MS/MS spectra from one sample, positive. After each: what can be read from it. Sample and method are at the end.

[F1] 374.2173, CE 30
{"masses": [88.112, 113.059, 114.861, 150.811, 61.940], "heights": [100, 38, 35, 34, 31], "annotation": ["C5H14N+", "C6H9O2+", "", "", ""]}
Annotation?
Best ion formula, uncertain: C18H32NO7+. The spectrum may be mixed. Observed at 17.5 min.

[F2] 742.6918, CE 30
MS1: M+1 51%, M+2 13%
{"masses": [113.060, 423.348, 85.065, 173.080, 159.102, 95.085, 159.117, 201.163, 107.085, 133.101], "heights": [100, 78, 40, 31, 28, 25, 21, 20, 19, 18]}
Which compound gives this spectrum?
Small ions: 133.101 C10H13+, 113.060 C6H9O2+, 107.085 C8H11+, 95.085 C7H11+, 85.065 C5H9O+. Observed at 17.5 min.

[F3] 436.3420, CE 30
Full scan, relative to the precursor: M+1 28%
{"masses": [149.023, 167.034, 71.086, 57.070, 369.127, 97.065], "heights": [100, 26, 15, 8, 7, 5], "annotation": ["C8H5O3+", "C8H7O4+", "C5H11+", "C4H9+", "", "C6H9O+"]}
Identity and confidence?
Likely formula C26H42O4 ([M+NH4]+, ion C26H46NO4+). Likely class: Benzene and substituted derivatives. Observed at 17.5 min.
Structure candidates for C26H42O4 [M+NH4]+, most likely first: Dinonyl phthalate, CCCCCCCCCOC(=O)c1ccccc1C(=O)OCCCCCCCCC (0.11); Octyl decyl phthalate, CCCCCCCCCCOC(=O)c1ccccc1C(=O)OCCCCCCCC (0.05); 1-O-heptyl 2-O-undecyl benzene-1,2-dicarboxylate, CCCCCCCCCCCOC(=O)c1ccccc1C(=O)OCCCCCCC (0.04); bis(2-ethylheptyl) benzene-1,2-dicarboxylate, CCCCCC(CC)COC(=O)c1ccccc1C(=O)OCC(CC)CCCCC (0.03); other (0.77)

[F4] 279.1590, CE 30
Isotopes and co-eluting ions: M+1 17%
{"masses": [149.023, 57.070, 84.942, 210.200, 276.734], "heights": [100, 6, 6, 6, 5], "annotation": ["C8H5O3+", "C4H9+", "", "", ""]}
What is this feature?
Tentatively Diisobutyl phthalate, CC(C)COC(=O)c1ccccc1C(=O)OCC(C)C or a related isomer (C16H22O4, [M+H]+). Observed at 17.5 min.
Structure candidates for C16H22O4 [M+H]+, most likely first: Dibutyl phthalate, CCCCOC(=O)c1ccccc1C(=O)OCCCC (0.30); Diisobutyl phthalate, CC(C)COC(=O)c1ccccc1C(=O)OCC(C)C (0.18); Octyl hydrogen phthalate, CCCCCCCCOC(=O)c1ccccc1C(=O)O (0.03); other (0.49)

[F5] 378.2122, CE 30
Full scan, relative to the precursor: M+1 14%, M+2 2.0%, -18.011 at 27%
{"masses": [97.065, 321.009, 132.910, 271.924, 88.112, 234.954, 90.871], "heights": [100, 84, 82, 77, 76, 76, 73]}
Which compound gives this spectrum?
Best ion formula, uncertain: C17H32NO8+. This scan alone may not settle the call. Much of the strong signal is not assigned to this ion. Observed at 17.5 min.

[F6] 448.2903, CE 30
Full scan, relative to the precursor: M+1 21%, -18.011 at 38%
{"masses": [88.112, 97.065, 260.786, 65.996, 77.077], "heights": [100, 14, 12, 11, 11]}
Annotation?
Small ions: 97.065 C6H9O+, 88.112 C5H14N+. Tentative formulas, best first: C22H42NO8+ (score 0.55, explains 57%). Observed at 17.5 min.

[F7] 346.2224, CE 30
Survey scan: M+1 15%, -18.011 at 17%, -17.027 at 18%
{"masses": [88.112, 136.083, 111.079, 131.062], "heights": [100, 58, 56, 55], "annotation": ["C5H14N+", "", "C7H11O+", ""]}
What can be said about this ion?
Best ion formula, uncertain: C17H32NO6+. This scan alone may not settle the call. Observed at 17.5 min.

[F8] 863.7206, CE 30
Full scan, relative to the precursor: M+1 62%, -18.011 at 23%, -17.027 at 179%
{"masses": [184.073], "heights": [100], "annotation": ["C5H15NO4P+"]}
Annotation?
Likely formula C48H96NO8P ([M+NH4]+, ion C48H100N2O8P+). Observed at 17.5 min.

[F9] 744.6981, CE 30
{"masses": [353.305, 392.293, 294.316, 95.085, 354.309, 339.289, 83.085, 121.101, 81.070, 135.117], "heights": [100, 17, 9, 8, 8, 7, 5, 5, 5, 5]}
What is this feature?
Small ions: 95.085 C7H11+, 83.085 C6H11+. Tentative formulas, best first: C47H90N3O3+ (score 0.22, explains 91%). The spectrum may be mixed. Observed at 17.5 min.

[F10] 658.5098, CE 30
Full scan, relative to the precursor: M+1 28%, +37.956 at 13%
{"masses": [89.060, 133.086, 177.113, 95.085, 107.041, 280.830, 191.220, 170.961], "heights": [100, 96, 29, 22, 20, 19, 18, 18], "annotation": ["C4H9O2+", "C6H13O3+", "C8H17O4+", "C7H11+", "", "", "", ""]}
What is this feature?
Likely formula C33H68O11 ([M+NH4]+, ion C33H72NO11+). Observed at 17.5 min.
Structure candidates for C33H68O11 [M+NH4]+, most likely first: C13-Alcohol-10-ethoxylate, CCCCCCCCCCCCCOCCOCCOCCOCCOCCOCCOCCOCCOCCOCCO (0.22); other (0.78)

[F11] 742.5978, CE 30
{"masses": [113.060, 173.081, 423.344, 607.919, 85.064, 159.103], "heights": [100, 49, 35, 27, 25, 19], "annotation": ["C6H9O2+", "C8H13O4+", "", "", "C5H9O+", ""]}
What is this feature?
Best ion formula, uncertain: C46H80NO6+. The spectrum may be mixed. Observed at 17.5 min.

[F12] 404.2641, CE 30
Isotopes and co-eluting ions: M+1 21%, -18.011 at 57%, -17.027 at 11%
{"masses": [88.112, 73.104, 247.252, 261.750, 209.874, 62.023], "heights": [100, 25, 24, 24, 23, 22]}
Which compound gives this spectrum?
Small ions: 88.112 C5H14N+. Tentative formulas, best first: C20H38NO7+ (score 0.13, explains 29%). Observed at 17.5 min.

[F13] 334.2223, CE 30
{"masses": [101.060, 113.060, 97.064, 149.060, 125.057, 90.966], "heights": [100, 93, 73, 67, 58, 56], "annotation": ["C5H9O2+", "C6H9O2+", "C6H9O+", "C9H9O2+", "", ""]}
Identity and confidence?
Best ion formula, uncertain: C16H32NO6+. This scan alone may not settle the call. The spectrum may be mixed. Observed at 17.5 min.

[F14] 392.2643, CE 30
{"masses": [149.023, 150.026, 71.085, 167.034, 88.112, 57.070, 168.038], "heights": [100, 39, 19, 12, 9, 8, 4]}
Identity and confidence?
Small ions: 88.112 C5H14N+, 71.085 C5H11+, 57.070 C4H9+. The spectrum may be mixed. Observed at 17.5 min.

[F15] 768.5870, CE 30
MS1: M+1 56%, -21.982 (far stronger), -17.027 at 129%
{"masses": [725.545, 164.009, 605.584, 368.350, 120.966, 84.080, 733.603, 533.425, 94.961, 385.736], "heights": [100, 78, 65, 58, 48, 47, 30, 26, 23, 23], "annotation": ["C40H79NaO7P+", "C2H8NNaO4P+", "", "", "", "C5H10N+", "", "", "", ""]}
What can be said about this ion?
Likely formula C42H84NO7P ([M+Na]+, ion C42H84NNaO7P+). Observed at 17.5 min.

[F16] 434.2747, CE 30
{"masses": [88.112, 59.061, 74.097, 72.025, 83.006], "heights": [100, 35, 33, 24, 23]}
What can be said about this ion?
Small ions: 88.112 C5H14N+, 59.061 C2H7N2+. The spectrum may be mixed. Observed at 17.5 min.

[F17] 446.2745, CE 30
{"masses": [88.112, 102.127, 163.850, 141.851, 105.926], "heights": [100, 39, 26, 25, 24], "annotation": ["C5H14N+", "C6H16N+", "", "", ""]}
Which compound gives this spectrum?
Best ion formula, uncertain: C22H40NO8+. The spectrum may be mixed. Observed at 17.5 min.

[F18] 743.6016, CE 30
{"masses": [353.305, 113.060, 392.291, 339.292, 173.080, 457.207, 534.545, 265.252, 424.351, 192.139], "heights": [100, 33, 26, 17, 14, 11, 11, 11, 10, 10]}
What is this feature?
Best ion formula, uncertain: C46H80NO6+. The spectrum may be mixed. Observed at 17.5 min.

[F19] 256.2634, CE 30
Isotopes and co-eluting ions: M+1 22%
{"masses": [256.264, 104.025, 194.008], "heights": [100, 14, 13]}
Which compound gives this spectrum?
Best ion formula, uncertain: C16H34NO+. May be an in-source fragment. Observed at 17.5 min.

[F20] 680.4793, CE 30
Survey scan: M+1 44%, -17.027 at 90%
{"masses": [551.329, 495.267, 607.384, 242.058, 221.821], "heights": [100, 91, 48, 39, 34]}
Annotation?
Best ion formula, uncertain: C42H67NO4P+. Observed at 17.5 min.

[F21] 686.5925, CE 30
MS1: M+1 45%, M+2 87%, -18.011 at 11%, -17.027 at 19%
{"masses": [129.055, 668.650, 111.044, 268.262, 226.115, 428.040], "heights": [100, 60, 38, 27, 27, 26], "annotation": ["C6H9O3+", "", "C6H7O2+", "C17H34NO+", "", ""]}
Which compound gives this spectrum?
Composition C40H80NO7+; not identified further. This scan alone may not settle the call. Observed at 17.5 min.

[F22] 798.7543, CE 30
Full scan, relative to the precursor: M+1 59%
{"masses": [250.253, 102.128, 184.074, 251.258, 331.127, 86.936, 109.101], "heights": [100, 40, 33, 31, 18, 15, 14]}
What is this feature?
Small ions: 109.101 C8H13+, 102.128 C6H16N+. Observed at 17.5 min.

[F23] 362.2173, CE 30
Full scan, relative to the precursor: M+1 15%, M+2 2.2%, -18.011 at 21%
{"masses": [88.112, 99.044, 97.065, 74.096, 59.061, 166.155, 85.072], "heights": [100, 98, 87, 84, 83, 78, 76], "annotation": ["", "C5H7O2+", "C6H9O+", "", "", "", ""]}
Identity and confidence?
Best ion formula, uncertain: C17H32NO7+. Observed at 17.5 min.

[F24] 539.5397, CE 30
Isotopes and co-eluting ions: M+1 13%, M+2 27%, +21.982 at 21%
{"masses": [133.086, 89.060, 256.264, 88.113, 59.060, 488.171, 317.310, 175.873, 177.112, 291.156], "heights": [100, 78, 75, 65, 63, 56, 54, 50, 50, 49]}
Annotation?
Best ion formula, uncertain: C35H71O3+. This scan alone may not settle the call. Much of the strong signal is not assigned to this ion. Observed at 17.5 min.

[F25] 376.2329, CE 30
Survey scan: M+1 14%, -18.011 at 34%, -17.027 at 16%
{"masses": [88.112, 355.293, 373.358, 119.146], "heights": [100, 35, 29, 28], "annotation": ["C5H14N+", "", "", ""]}
Best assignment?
Best ion formula, uncertain: C18H34NO7+. This scan alone may not settle the call. Observed at 17.5 min.

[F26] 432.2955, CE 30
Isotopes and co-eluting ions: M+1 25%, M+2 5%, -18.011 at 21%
{"masses": [88.112, 102.127, 59.060, 355.282, 159.065], "heights": [100, 23, 22, 14, 14], "annotation": ["C5H14N+", "C6H16N+", "", "", "C7H11O4+"]}
Annotation?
Best ion formula, uncertain: C22H42NO7+. This scan alone may not settle the call. Observed at 17.5 min.

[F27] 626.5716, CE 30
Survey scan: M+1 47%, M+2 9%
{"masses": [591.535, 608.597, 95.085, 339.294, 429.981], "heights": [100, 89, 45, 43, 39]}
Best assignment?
Composition C38H76NO5+; not identified further. This scan alone may not settle the call. Observed at 17.5 min.

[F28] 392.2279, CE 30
{"masses": [149.023, 150.026, 71.085, 88.112, 167.034, 57.070, 168.037], "heights": [100, 44, 16, 12, 11, 9, 5], "annotation": ["C8H5O3+", "", "C5H11+", "", "C8H7O4+", "C4H9+", ""]}
Best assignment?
Best ion formula, uncertain: C18H34NO8+. This spectrum alone may not be enough to confirm it. The spectrum may be mixed. Observed at 17.5 min.

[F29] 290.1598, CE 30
{"masses": [169.086, 182.198, 57.965, 115.844], "heights": [100, 27, 27, 24], "annotation": ["C9H13O3+", "", "", ""]}
Identity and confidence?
Best ion formula, uncertain: C13H24NO6+. The spectrum may be mixed. Observed at 17.5 min.
Structure candidates for C13H23NO6 [M+H]+, most likely first: diethyl 2-[(2S)-4-methyl-1-nitropentan-2-yl]propanedioate, CCOC(=O)C(C(=O)OCC)C(CC(C)C)C[N+](=O)[O-] (0.15); other (0.85)

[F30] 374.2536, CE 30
{"masses": [88.112, 102.128, 59.060, 97.066, 271.703, 327.188, 125.896], "heights": [100, 33, 29, 26, 25, 24, 22], "annotation": ["C5H14N+", "C6H16N+", "", "C6H9O+", "", "", ""]}
What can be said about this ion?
Best ion formula, uncertain: C19H36NO6+. This scan alone may not settle the call. The spectrum may be mixed. Observed at 17.5 min.

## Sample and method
Species: Caenorhabditis elegans
MS platform: Thermo Orbitrap ID-X Tribrid
Medium: NGM plates with OP50, 51 mM NaCl
Genotype: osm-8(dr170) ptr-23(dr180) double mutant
Method: positive mode lipidomics, C18
Time: day 1 adult
Material: whole worms (day 1 adults)
Run details: sample source: C.Elegans tissue
Project: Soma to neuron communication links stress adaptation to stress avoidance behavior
